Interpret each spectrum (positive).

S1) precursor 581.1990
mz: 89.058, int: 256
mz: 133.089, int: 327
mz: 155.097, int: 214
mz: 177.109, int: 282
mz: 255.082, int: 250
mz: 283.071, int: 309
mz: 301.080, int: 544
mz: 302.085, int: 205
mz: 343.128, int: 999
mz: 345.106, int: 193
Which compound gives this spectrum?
Ion C26H33N2O13+, likely [M+H]+ of C26H32N2O13; structure open. Class: Organooxygen compounds. RT 4.2 min.
Structure candidates for C26H32N2O13 [M+H]+, most likely first: 20% CC1=C(C(=O)OCCOC2OC(C(=O)O)C(O)C(O)C2O)C(c2cccc([N+](=O)[O-])c2)C(C(=O)OC(C)C)=C(C)N1 (in silico); 80% not listed
Peak formulas, by exact mass: 133.089 C9H11N+•; 255.082 C7H15N2O8+; 283.071 C15H11N2O4+; 301.080 C15H13N2O5+; 343.128 C18H19N2O5+; 345.106 C17H17N2O6+

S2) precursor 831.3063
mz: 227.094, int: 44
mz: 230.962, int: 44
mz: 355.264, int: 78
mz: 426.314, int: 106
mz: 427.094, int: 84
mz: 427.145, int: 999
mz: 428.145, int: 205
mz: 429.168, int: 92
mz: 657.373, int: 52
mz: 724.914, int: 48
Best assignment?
[2M+Na]+ of C20H24N2O7; a weak lead is CC1=NC(C)=C(C(=O)OCCO)C(c2cccc([N+](=O)[O-])c2)C1C(=O)OC(C)C or something close to it. Another ion of the same compound would help confirm this. RT 4.8 min.
Peak formulas, by exact mass: 230.962 C3H3O12+; 355.264 C24H35O2+

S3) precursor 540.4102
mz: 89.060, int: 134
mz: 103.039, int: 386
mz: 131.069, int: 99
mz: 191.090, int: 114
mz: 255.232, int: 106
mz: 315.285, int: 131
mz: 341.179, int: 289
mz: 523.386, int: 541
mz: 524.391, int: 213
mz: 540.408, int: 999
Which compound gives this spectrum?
Likely CCCCCCCCCCCCCOCCOCCOCCOCCOCCOCCOCC(=O)O or a close isomer (C27H54O9, [M+NH4]+). RT 6.9 min.
Structure candidates for C27H54O9 [M+NH4]+, most likely first: 70% CCCCCCCCCCCCCOCCOCCOCCOCCOCCOCCOCC(=O)O; 30% not listed
Peak formulas, by exact mass: 89.060 C4H9O2+; 103.039 C4H7O3+; 191.090 C8H15O5+; 255.232 C16H31O2+; 341.179 C14H29O9+ (loss of C13H29N); 523.386 C27H55O9+ (loss of NH3); 540.408 C27H58NO9+ precursor

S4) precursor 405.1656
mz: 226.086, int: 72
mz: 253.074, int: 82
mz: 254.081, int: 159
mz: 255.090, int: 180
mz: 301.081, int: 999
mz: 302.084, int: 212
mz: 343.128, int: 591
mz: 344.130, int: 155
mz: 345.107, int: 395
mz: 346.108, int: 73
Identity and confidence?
Ion C20H25N2O7+, likely [M+H]+ of C20H24N2O7; structure open. Class: Benzene and substituted derivatives. RT 4.8 min.
Structure candidates for C20H24N2O7 [M+H]+, most likely first: 18% CC1=C(C(=O)OCCO)C(c2cccc([N+](=O)[O-])c2)C(C(=O)OC(C)C)=C(C)N1; 3% CCCOC(=O)C1=C(C)NC(C)=C(C(=O)OCCO)C1c1cccc([N+](=O)[O-])c1 (in silico); 79% not listed
Peak formulas, by exact mass: 226.086 C14H12NO2+ (loss of C6H13NO5); 254.081 C15H12NO3+ (loss of C5H13NO4); 255.090 C18H11N2+ (loss of C2H14O7); 301.081 C15H13N2O5+ (loss of C5H12O2); 343.128 C18H19N2O5+ (loss of C2H6O2); 345.107 C17H17N2O6+ (loss of C3H8O)

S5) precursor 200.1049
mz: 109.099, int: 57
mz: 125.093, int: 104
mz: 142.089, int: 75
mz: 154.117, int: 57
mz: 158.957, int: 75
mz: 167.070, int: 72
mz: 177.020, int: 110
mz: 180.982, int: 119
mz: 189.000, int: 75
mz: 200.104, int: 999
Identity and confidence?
Best ion formula, uncertain: C11H15NNaO+. Another ion of the same compound would help confirm this. RT 4.7 min.

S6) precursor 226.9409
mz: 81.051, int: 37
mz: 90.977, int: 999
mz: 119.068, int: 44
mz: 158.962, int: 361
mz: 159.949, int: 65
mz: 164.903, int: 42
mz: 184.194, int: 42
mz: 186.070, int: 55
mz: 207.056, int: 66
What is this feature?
Likely inorganic or metal-containing ion. A better scan would help confirm this. RT 10.2 min.

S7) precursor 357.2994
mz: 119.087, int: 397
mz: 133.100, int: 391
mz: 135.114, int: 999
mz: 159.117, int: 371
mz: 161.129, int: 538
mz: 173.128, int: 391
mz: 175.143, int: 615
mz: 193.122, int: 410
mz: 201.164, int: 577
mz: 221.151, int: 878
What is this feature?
Best ion formula, uncertain: C21H41O4+. RT 5.4 min.

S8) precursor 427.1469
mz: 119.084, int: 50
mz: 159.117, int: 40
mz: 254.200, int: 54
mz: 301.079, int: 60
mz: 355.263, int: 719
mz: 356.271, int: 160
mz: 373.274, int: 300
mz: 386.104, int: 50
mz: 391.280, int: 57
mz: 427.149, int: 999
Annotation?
The ion is C20H24N2NaO7+. Another ion of the same compound would help confirm this. Much of the strong signal is not assigned to this ion. RT 4.8 min.

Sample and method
Source: Homo sapiens
MS platform: maXis
Preparation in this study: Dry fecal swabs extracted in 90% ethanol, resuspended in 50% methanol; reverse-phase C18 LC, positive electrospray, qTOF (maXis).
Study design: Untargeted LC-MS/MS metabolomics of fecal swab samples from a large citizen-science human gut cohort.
Clinical group: unhealthy (not otherwise specified)
Extract: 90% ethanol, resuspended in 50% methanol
Material: feces
Dataset: AmericanGut3K dataset
MassIVE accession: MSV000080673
